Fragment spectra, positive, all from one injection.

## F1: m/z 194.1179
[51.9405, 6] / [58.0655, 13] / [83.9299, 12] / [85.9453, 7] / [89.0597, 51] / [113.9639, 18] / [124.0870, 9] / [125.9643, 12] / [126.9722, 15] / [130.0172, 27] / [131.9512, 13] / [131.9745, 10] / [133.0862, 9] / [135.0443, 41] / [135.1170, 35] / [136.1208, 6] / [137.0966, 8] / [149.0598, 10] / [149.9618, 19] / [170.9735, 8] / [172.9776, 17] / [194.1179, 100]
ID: Tentative composition C11H16NO2+. This scan alone may not settle the call. Elutes at 5.2 min.

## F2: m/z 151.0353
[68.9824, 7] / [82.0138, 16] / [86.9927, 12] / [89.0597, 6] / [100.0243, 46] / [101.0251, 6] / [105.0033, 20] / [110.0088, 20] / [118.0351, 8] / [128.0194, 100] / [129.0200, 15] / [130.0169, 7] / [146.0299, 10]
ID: Reads as magnesium adduct ion (MgC5H7N2O2+). Confidence 0.79. Elutes at 5.1 min.

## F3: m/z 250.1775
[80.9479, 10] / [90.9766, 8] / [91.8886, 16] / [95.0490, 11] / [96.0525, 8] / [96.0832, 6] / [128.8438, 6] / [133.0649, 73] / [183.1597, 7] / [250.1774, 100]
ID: The ion is C13H25NNaO2+. Another ion of the same compound would help confirm this. Elutes at 5.4 min.

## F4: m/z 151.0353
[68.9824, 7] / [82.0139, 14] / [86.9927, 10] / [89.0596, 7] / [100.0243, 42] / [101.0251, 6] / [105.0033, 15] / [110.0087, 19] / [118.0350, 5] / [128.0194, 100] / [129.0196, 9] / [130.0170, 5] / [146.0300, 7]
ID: Reads as magnesium adduct ion (MgC5H7N2O2+). Confidence 0.79. Elutes at 5.5 min.

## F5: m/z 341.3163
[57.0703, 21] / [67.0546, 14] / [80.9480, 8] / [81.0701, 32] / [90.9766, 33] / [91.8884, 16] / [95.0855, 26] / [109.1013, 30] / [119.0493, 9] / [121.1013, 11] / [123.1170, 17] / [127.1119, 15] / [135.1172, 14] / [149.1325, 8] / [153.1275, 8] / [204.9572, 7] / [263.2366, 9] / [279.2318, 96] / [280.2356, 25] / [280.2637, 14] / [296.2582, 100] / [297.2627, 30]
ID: Likely formula C20H40N2O2 ([M+H]+, ion C20H41N2O2+). Confidence 0.72. Elutes at 5.3 min.
Fragment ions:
  57.0703 = C4H9+
  67.0546 = C5H7+
  81.0701 = C6H9+
  95.0855 = C7H11+
  109.1013 = C8H13+
  119.0493 = C8H7O+
  121.1013 = C9H13+
  123.1170 = C9H15+
  127.1119 = C8H15O+
  135.1172 = C10H15+
  149.1325 = C11H17+ (C9H24N2O2 lost)
  153.1275 = C10H17O+ (C10H24N2O lost)
  263.2366 = C18H31O+ (C2H10N2O lost)
  280.2637 = C18H34NO+ (C2H7NO lost)
  296.2582 = C18H34NO2+ (C2H7N lost)
Candidates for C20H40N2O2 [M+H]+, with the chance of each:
  CC(C)CCC(CC(=O)NCCCN(C)C)C1CCOC(C)(C)C1 0.43
  CC(C)CCC1(CC(=O)NCCCN(C)C)CCOC(C(C)C)C1 0.05
  other 0.52

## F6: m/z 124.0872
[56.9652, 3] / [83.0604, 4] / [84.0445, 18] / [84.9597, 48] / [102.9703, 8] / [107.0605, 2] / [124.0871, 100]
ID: Tentative composition C6H10N3+. This spectrum alone may not be enough to confirm it. Elutes at 5.1 min.

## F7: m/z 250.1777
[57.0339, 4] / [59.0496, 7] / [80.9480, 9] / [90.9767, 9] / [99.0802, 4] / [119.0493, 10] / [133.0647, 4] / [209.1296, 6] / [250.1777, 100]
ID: The ion is C13H25NNaO2+. Another ion of the same compound would help confirm this. Elutes at 5.0 min.

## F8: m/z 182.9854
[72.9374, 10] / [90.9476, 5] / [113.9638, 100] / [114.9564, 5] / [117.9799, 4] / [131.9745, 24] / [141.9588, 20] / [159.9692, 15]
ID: Reads as inorganic or metal-containing ion. Confidence 0.80. Elutes at 5.2 min.

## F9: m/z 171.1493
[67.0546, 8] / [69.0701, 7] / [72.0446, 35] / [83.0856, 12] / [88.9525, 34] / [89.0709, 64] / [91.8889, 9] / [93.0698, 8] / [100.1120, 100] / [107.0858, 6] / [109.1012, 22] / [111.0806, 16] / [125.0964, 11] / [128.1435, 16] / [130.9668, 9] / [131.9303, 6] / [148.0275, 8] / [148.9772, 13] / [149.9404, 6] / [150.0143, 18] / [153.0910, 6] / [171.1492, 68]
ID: Likely formula C9H18N2O ([M+H]+, ion C9H19N2O+). Confidence 0.82. Elutes at 5.4 min.
Fragment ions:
  67.0546 = C5H7+ (C4H12N2O lost)
  69.0701 = C5H9+ (C4H10N2O lost)
  72.0446 = C3H6NO+ (C6H13N lost)
  83.0856 = C6H11+ (C3H8N2O lost)
  89.0709 = C3H9N2O+ (C6H10 lost)
  93.0698 = C7H9+ (C2H10N2O lost)
  100.1120 = C6H14N+ (C3H5NO lost)
  107.0858 = C8H11+ (CH8N2O lost)
  109.1012 = C8H13+ (CH6N2O lost)
  111.0806 = C7H11O+ (C2H8N2 lost)
  125.0964 = C8H13O+ (CH6N2 lost)
  128.1435 = C8H18N+ (HNCO lost)
  171.1492 = precursor

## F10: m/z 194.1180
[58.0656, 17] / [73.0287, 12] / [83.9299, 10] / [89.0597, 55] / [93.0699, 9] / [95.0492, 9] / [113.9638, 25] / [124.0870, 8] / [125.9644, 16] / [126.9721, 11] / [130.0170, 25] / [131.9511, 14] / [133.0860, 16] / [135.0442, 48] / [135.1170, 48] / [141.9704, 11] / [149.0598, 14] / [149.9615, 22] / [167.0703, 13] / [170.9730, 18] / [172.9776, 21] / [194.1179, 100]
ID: Tentative composition C11H16NO2+. This scan alone may not settle the call. Elutes at 5.0 min.

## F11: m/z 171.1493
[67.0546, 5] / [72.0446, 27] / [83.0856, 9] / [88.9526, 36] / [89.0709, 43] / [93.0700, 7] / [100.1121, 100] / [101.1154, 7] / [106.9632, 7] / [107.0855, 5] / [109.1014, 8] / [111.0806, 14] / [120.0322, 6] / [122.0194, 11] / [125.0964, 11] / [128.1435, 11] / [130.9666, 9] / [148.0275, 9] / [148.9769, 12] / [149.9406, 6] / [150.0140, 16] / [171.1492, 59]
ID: Likely formula C9H18N2O ([M+H]+, ion C9H19N2O+). Confidence 0.84. Elutes at 5.0 min.
Fragment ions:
  67.0546 = C5H7+ (C4H12N2O lost)
  72.0446 = C3H6NO+ (C6H13N lost)
  83.0856 = C6H11+ (C3H8N2O lost)
  89.0709 = C3H9N2O+ (C6H10 lost)
  93.0700 = C7H9+ (C2H10N2O lost)
  100.1121 = C6H14N+ (C3H5NO lost)
  107.0855 = C8H11+ (CH8N2O lost)
  109.1014 = C8H13+ (CH6N2O lost)
  111.0806 = C7H11O+ (C2H8N2 lost)
  125.0964 = C8H13O+ (CH6N2 lost)
  128.1435 = C8H18N+ (HNCO lost)
  171.1492 = precursor

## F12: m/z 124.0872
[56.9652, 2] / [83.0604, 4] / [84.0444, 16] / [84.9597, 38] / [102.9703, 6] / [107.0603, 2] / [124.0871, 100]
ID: Tentative composition C6H10N3+. This spectrum alone may not be enough to confirm it. Elutes at 5.3 min.

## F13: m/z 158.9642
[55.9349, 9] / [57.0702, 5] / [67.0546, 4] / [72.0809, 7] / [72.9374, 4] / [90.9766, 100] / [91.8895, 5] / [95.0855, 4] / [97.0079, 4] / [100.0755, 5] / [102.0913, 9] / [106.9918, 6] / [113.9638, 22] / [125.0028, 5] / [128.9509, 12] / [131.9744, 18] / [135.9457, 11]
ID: Reads as inorganic or metal-containing ion. Confidence 0.80. Elutes at 5.3 min.

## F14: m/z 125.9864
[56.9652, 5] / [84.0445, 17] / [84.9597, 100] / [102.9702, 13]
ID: Reads as calcium adduct ion (CaC3H4NO2+). Confidence 0.65. Elutes at 5.2 min.

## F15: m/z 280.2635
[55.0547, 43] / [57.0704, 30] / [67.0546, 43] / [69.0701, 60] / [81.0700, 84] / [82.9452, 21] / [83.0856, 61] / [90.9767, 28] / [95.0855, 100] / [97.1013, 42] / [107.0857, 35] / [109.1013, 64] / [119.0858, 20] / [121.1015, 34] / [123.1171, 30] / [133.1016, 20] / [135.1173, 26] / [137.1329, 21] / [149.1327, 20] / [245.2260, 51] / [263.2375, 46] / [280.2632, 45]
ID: The ion is C18H34NO+. Class: Fatty Acyls. Confidence 1.00. Elutes at 5.0 min.
Fragment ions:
  55.0547 = C4H7+
  57.0704 = C4H9+
  67.0546 = C5H7+
  69.0701 = C5H9+
  81.0700 = C6H9+ (C12H25NO lost)
  83.0856 = C6H11+ (C12H23NO lost)
  95.0855 = C7H11+ (C11H23NO lost)
  97.1013 = C7H13+ (C11H21NO lost)
  107.0857 = C8H11+ (C10H23NO lost)
  109.1013 = C8H13+ (C10H21NO lost)
  119.0858 = C9H11+ (C9H23NO lost)
  121.1015 = C9H13+ (C9H21NO lost)
  123.1171 = C9H15+ (C9H19NO lost)
  133.1016 = C10H13+ (C8H21NO lost)
  135.1173 = C10H15+ (C8H19NO lost)
  137.1329 = C10H17+ (C8H17NO lost)
  149.1327 = C11H17+ (C7H17NO lost)
  245.2260 = C18H29+ (H2O + NH3 lost)
  263.2375 = C18H31O+ (NH3 lost)
  280.2632 = precursor

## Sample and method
Source: Homo sapiens
Mass spectrometer: Q Exactive
Study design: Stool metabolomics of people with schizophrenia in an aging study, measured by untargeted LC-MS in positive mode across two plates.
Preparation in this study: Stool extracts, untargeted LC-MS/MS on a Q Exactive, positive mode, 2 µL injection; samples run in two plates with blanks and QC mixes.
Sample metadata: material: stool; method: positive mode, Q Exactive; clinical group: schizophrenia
Data set: Schizophrenia and aging study
